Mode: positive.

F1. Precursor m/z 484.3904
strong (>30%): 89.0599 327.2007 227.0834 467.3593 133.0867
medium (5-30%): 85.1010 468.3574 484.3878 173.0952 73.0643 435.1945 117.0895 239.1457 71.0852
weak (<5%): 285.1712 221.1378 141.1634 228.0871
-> Mass differences fit NH3 to 467.3593. Tentatively CCCCCCCCCCOCCOCCOCCOCCOCCOCCOCCO or a related isomer (C24H50O8, [M+NH4]+). Class: Organooxygen compounds. tR 10.3 min.
Possible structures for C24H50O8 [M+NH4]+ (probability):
46% CCCCCCCCCCOCCOCCOCCOCCOCCOCCOCCO
6% CCCCCC(CCC)COCCOCCOCCOCCOCCOCCOCCO
3% CC(C)CCCCCCCOCCOCCOCCOCCOCCOCCOCCO
45% none of these

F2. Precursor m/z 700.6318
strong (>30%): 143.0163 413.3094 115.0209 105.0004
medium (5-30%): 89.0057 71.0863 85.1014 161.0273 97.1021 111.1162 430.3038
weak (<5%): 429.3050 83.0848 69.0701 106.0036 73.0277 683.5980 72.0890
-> Ion formula probably C42H86NO4S+. tR 10.3 min.
Possible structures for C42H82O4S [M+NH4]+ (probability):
30% octadecyl 3-(3-octadecoxy-3-oxopropyl)sulfanylpropanoate, CCCCCCCCCCCCCCCCCCOC(=O)CCSCCC(=O)OCCCCCCCCCCCCCCCCCC
6% CC(C)CCCCCCCCCCCCCCCOC(=O)CCSCCC(=O)OCCCCCCCCCCCCCCCC(C)C
64% none of these

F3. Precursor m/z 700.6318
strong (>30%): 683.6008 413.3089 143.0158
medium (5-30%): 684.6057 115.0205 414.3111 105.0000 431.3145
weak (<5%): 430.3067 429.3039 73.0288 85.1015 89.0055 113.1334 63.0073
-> Mass differences fit NH3 to 683.6008. Ion formula probably C42H86NO4S+. tR 10.3 min.
Possible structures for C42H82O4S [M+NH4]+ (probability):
44% octadecyl 3-(3-octadecoxy-3-oxopropyl)sulfanylpropanoate, CCCCCCCCCCCCCCCCCCOC(=O)CCSCCC(=O)OCCCCCCCCCCCCCCCCCC
56% none of these

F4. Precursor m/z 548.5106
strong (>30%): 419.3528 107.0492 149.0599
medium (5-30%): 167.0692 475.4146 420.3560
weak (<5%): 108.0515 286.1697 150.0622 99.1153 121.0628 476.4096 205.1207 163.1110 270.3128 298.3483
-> [M+NH4]+ of C35H62O3; probably Irganox 1076, CCCCCCCCCCCCCCCCCCOC(=O)CCc1cc(C(C)(C)C)c(O)c(C(C)(C)C)c1 or a near isomer. Class: Fatty Acyls. tR 10.3 min.
Possible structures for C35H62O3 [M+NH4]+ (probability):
72% Irganox 1076, CCCCCCCCCCCCCCCCCCOC(=O)CCc1cc(C(C)(C)C)c(O)c(C(C)(C)C)c1
5% octadecyl 3-(2,3-ditert-butyl-4-hydroxyphenyl)propanoate, CCCCCCCCCCCCCCCCCCOC(=O)CCc1ccc(O)c(C(C)(C)C)c1C(C)(C)C
23% none of these

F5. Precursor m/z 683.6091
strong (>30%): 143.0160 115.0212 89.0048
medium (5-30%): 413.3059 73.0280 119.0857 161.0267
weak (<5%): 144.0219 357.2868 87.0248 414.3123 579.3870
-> Ion C42H83O4S+, likely [M+H]+ of C42H82O4S; structure open. tR 10.4 min.
Possible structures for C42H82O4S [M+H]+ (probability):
45% octadecyl 3-(3-octadecoxy-3-oxopropyl)sulfanylpropanoate, CCCCCCCCCCCCCCCCCCOC(=O)CCSCCC(=O)OCCCCCCCCCCCCCCCCCC
4% CC(C)CCCCCCCCCCCCCCCOC(=O)CCSCCC(=O)OCCCCCCCCCCCCCCCC(C)C
51% none of these

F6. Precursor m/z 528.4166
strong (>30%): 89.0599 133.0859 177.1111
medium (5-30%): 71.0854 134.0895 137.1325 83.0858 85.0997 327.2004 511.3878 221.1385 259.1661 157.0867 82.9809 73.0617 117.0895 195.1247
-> Mass differences fit NH3 to 511.3878. Tentatively CCCCCCCCCCOCCOCCOCCOCCOCCOCCOCCOCCO or a related isomer (C26H54O9, [M+NH4]+). Class: Organooxygen compounds. tR 10.4 min.
Possible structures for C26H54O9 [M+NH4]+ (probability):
67% CCCCCCCCCCOCCOCCOCCOCCOCCOCCOCCOCCO
33% none of these

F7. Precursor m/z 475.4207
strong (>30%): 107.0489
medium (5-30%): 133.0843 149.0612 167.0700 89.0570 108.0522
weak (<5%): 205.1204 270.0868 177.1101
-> Tentatively octadecyl 3-(3-tert-butyl-4-hydroxyphenyl)propanoate, CCCCCCCCCCCCCCCCCCOC(=O)CCc1ccc(O)c(C(C)(C)C)c1 or a related isomer (C31H54O3, [M+H]+). This scan alone may not settle the call. tR 10.4 min.
Possible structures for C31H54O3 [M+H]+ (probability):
65% octadecyl 3-(3-tert-butyl-4-hydroxyphenyl)propanoate, CCCCCCCCCCCCCCCCCCOC(=O)CCc1ccc(O)c(C(C)(C)C)c1
4% tetradecyl 3-(3,5-ditert-butyl-4-hydroxyphenyl)propanoate, CCCCCCCCCCCCCCOC(=O)CCc1cc(C(C)(C)C)c(O)c(C(C)(C)C)c1
31% none of these

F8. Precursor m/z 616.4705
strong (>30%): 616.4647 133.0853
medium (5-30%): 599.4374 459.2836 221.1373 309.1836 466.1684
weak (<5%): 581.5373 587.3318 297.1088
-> Mass differences fit NH3 to 599.4374. Ion formula probably C30H66NO11+. tR 10.5 min.
Possible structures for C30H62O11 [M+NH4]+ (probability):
30% CCCCCCCCCCOCCOCCOCCOCCOCCOCCOCCOCCOCCOCCO
4% CCCCCCC(CCC)OCCOCCOCCOCCOCCOCCOCCOCCOCCOCCO
66% none of these

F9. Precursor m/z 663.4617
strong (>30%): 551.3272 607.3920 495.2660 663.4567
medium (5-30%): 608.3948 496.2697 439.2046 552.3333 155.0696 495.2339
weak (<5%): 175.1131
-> Mass differences fit C4H8 to 607.3920. Likely Tris(2,4-di-tert-butylphenyl)phosphate, CC(C)(C)c1ccc(OP(=O)(Oc2ccc(C(C)(C)C)cc2C(C)(C)C)Oc2ccc(C(C)(C)C)cc2C(C)(C)C)c(C(C)(C)C)c1 (C42H63O4P, [M+H]+). tR 10.5 min.
Possible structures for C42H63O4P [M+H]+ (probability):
87% Tris(2,4-di-tert-butylphenyl)phosphate, CC(C)(C)c1ccc(OP(=O)(Oc2ccc(C(C)(C)C)cc2C(C)(C)C)Oc2ccc(C(C)(C)C)cc2C(C)(C)C)c(C(C)(C)C)c1
13% none of these

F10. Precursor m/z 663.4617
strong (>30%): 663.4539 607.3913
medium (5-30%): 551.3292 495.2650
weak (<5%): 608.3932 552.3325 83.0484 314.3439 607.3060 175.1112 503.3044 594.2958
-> Mass differences fit C4H8 to 607.3913. [M+H]+ of C42H63O4P; probably Tris(2,4-di-tert-butylphenyl)phosphate, CC(C)(C)c1ccc(OP(=O)(Oc2ccc(C(C)(C)C)cc2C(C)(C)C)Oc2ccc(C(C)(C)C)cc2C(C)(C)C)c(C(C)(C)C)c1 or a near isomer. Class: Organic phosphoric acids and derivatives. tR 10.5 min.
Possible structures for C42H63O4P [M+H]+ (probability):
38% Tris(2,4-di-tert-butylphenyl)phosphate, CC(C)(C)c1ccc(OP(=O)(Oc2ccc(C(C)(C)C)cc2C(C)(C)C)Oc2ccc(C(C)(C)C)cc2C(C)(C)C)c(C(C)(C)C)c1
62% none of these

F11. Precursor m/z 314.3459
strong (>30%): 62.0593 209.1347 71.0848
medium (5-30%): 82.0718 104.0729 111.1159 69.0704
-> Ion formula probably C20H44NO+. This scan alone may not settle the call. tR 10.5 min.
Possible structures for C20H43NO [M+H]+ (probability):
28% Paecilaminol, CCC(C)CC(C)CCCCCCCCCCC(O)C(C)N
3% 19-(methylamino)nonadecan-1-ol, CNCCCCCCCCCCCCCCCCCCCO
69% none of these

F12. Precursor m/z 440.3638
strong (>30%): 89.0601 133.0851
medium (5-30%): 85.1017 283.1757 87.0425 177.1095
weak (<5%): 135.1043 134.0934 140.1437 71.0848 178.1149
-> Tentatively CCCCCCCCCCOCCOCCOCCOCCOCCOCCO or a related isomer (C22H46O7, [M+NH4]+). Class: Organooxygen compounds. tR 10.5 min.
Possible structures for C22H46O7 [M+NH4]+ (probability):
27% CCCCCCCCCCOCCOCCOCCOCCOCCOCCO
6% CC(C)CCCCCCCOCCOCCOCCOCCOCCOCCO
67% none of these

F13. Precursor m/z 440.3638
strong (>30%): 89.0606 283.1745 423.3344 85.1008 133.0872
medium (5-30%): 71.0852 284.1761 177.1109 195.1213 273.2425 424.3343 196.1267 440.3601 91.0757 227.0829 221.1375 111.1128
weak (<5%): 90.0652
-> Mass differences fit NH3 to 423.3344. Tentatively CCCCCCCCCCOCCOCCOCCOCCOCCOCCO or a related isomer (C22H46O7, [M+NH4]+). Class: Organooxygen compounds. tR 10.6 min.
Possible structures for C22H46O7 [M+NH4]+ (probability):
42% CCCCCCCCCCOCCOCCOCCOCCOCCOCCO
5% CCCCCCCCC(C)OCCOCCOCCOCCOCCOCCO (in silico)
5% CCCCCC(CCC)COCCOCCOCCOCCOCCOCCO
48% none of these

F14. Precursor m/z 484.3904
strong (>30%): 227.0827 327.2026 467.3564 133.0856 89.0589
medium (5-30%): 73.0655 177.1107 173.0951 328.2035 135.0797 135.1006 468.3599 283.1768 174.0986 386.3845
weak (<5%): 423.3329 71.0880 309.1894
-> The ion is C24H54NO8+. Class: Organooxygen compounds. tR 10.6 min.

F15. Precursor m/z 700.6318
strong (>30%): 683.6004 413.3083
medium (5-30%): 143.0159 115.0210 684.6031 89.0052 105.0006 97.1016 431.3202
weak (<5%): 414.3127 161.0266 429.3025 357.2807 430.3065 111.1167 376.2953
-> Mass differences fit NH3 to 683.6004. Ion formula probably C42H86NO4S+. tR 10.6 min.
Possible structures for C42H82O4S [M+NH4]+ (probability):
44% octadecyl 3-(3-octadecoxy-3-oxopropyl)sulfanylpropanoate, CCCCCCCCCCCCCCCCCCOC(=O)CCSCCC(=O)OCCCCCCCCCCCCCCCCCC
56% none of these

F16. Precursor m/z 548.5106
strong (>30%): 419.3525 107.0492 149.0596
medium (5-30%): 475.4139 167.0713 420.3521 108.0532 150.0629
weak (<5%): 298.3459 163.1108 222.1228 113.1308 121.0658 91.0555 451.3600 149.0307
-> [M+NH4]+ of C35H62O3; probably Irganox 1076, CCCCCCCCCCCCCCCCCCOC(=O)CCc1cc(C(C)(C)C)c(O)c(C(C)(C)C)c1 or a near isomer. Class: Fatty Acyls. tR 10.6 min.
Possible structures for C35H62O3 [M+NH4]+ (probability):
71% Irganox 1076, CCCCCCCCCCCCCCCCCCOC(=O)CCc1cc(C(C)(C)C)c(O)c(C(C)(C)C)c1
5% octadecyl 3-(2,3-ditert-butyl-4-hydroxyphenyl)propanoate, CCCCCCCCCCCCCCCCCCOC(=O)CCc1ccc(O)c(C(C)(C)C)c1C(C)(C)C
24% none of these

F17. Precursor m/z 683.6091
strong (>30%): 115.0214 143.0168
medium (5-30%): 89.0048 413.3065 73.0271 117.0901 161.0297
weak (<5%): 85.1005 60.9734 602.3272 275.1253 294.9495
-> Ion C42H83O4S+, likely [M+H]+ of C42H82O4S; structure open. tR 10.7 min.
Possible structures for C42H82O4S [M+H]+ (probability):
45% octadecyl 3-(3-octadecoxy-3-oxopropyl)sulfanylpropanoate, CCCCCCCCCCCCCCCCCCOC(=O)CCSCCC(=O)OCCCCCCCCCCCCCCCCCC
4% CC(C)CCCCCCCCCCCCCCCOC(=O)CCSCCC(=O)OCCCCCCCCCCCCCCCC(C)C
51% none of these

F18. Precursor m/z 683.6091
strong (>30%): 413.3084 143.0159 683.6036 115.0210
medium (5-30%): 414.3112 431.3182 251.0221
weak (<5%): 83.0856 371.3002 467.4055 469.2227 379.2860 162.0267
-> Tentatively octadecyl 3-(3-octadecoxy-3-oxopropyl)sulfanylpropanoate, CCCCCCCCCCCCCCCCCCOC(=O)CCSCCC(=O)OCCCCCCCCCCCCCCCCCC or a related isomer (C42H82O4S, [M+H]+). tR 10.7 min.
Possible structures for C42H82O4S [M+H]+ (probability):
61% octadecyl 3-(3-octadecoxy-3-oxopropyl)sulfanylpropanoate, CCCCCCCCCCCCCCCCCCOC(=O)CCSCCC(=O)OCCCCCCCCCCCCCCCCCC
39% none of these

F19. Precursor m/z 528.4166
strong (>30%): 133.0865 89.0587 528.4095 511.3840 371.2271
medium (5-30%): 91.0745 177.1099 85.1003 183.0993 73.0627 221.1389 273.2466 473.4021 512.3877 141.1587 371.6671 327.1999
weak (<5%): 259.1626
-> Mass differences fit NH3 to 511.3840. Tentatively CCCCCCCCCCOCCOCCOCCOCCOCCOCCOCCOCCO or a related isomer (C26H54O9, [M+NH4]+). Class: Organooxygen compounds. tR 10.7 min.
Possible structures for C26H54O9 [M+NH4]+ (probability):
58% CCCCCCCCCCOCCOCCOCCOCCOCCOCCOCCOCCO
4% CC(C)CCCCCCCOCCOCCOCCOCCOCCOCCOCCOCCO
38% none of these

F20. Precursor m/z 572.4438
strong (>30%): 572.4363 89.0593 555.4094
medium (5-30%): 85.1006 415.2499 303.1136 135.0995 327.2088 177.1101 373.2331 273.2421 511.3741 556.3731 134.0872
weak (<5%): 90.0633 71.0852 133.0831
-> Mass differences fit NH3 to 555.4094. Ion formula probably C28H62NO10+. This scan alone may not settle the call. tR 10.7 min.
Possible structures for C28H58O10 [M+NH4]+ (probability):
27% CCCCCCCCCCOCCOCCOCCOCCOCCOCCOCCOCCOCCO
73% none of these

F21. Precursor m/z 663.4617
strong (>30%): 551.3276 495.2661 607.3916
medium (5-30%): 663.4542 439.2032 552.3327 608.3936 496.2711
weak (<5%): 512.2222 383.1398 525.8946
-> Mass differences fit C4H8 to 607.3916. Likely Tris(2,4-di-tert-butylphenyl)phosphate, CC(C)(C)c1ccc(OP(=O)(Oc2ccc(C(C)(C)C)cc2C(C)(C)C)Oc2ccc(C(C)(C)C)cc2C(C)(C)C)c(C(C)(C)C)c1 (C42H63O4P, [M+H]+). Class: Organic phosphoric acids and derivatives. tR 10.8 min.
Possible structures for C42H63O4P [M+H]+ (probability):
82% Tris(2,4-di-tert-butylphenyl)phosphate, CC(C)(C)c1ccc(OP(=O)(Oc2ccc(C(C)(C)C)cc2C(C)(C)C)Oc2ccc(C(C)(C)C)cc2C(C)(C)C)c(C(C)(C)C)c1
18% none of these

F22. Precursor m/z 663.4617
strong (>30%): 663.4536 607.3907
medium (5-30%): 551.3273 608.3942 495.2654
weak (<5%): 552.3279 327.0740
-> Mass differences fit C4H8 to 607.3907. Likely Tris(2,4-di-tert-butylphenyl)phosphate, CC(C)(C)c1ccc(OP(=O)(Oc2ccc(C(C)(C)C)cc2C(C)(C)C)Oc2ccc(C(C)(C)C)cc2C(C)(C)C)c(C(C)(C)C)c1 (C42H63O4P, [M+H]+). Class: Organic phosphoric acids and derivatives. tR 10.8 min.
Possible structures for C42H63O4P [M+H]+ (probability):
88% Tris(2,4-di-tert-butylphenyl)phosphate, CC(C)(C)c1ccc(OP(=O)(Oc2ccc(C(C)(C)C)cc2C(C)(C)C)Oc2ccc(C(C)(C)C)cc2C(C)(C)C)c(C(C)(C)C)c1
12% none of these

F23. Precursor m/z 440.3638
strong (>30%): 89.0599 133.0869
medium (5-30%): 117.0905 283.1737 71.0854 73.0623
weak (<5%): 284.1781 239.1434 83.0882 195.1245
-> Tentatively CCCCCCCCCCOCCOCCOCCOCCOCCOCCO or a related isomer (C22H46O7, [M+NH4]+). Class: Organooxygen compounds. tR 10.8 min.
Possible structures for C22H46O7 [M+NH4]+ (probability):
60% CCCCCCCCCCOCCOCCOCCOCCOCCOCCO
6% CC(C)CCCCCCCOCCOCCOCCOCCOCCOCCO
34% none of these

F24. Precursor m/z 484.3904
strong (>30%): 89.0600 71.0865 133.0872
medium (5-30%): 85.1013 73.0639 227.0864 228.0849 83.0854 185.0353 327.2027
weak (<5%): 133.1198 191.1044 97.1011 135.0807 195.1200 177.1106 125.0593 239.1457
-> Tentatively CCCCCCCCCCOCCOCCOCCOCCOCCOCCOCCO or a related isomer (C24H50O8, [M+NH4]+). Class: Organooxygen compounds. tR 10.8 min.
Possible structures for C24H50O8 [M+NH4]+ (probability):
37% CCCCCCCCCCOCCOCCOCCOCCOCCOCCOCCO
3% CC(C)CCCCCCCOCCOCCOCCOCCOCCOCCOCCO
60% none of these

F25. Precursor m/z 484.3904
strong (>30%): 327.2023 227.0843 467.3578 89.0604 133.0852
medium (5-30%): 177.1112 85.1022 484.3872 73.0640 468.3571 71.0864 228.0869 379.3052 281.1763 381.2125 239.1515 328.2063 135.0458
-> Mass differences fit NH3 to 467.3578. Tentatively CCCCCCCCCCOCCOCCOCCOCCOCCOCCOCCO or a related isomer (C24H50O8, [M+NH4]+). Class: Organooxygen compounds. tR 10.9 min.
Possible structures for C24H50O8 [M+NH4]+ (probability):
46% CCCCCCCCCCOCCOCCOCCOCCOCCOCCOCCO
6% CCCCCC(CCC)COCCOCCOCCOCCOCCOCCOCCO
3% CC(C)CCCCCCCOCCOCCOCCOCCOCCOCCOCCO
45% none of these

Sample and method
Acquired on: 6560 Q-TOF LC/MS
Study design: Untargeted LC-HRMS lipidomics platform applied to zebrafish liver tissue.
Run type: pooled QC
Data set: Lipidomics of zebrafish liver tissues
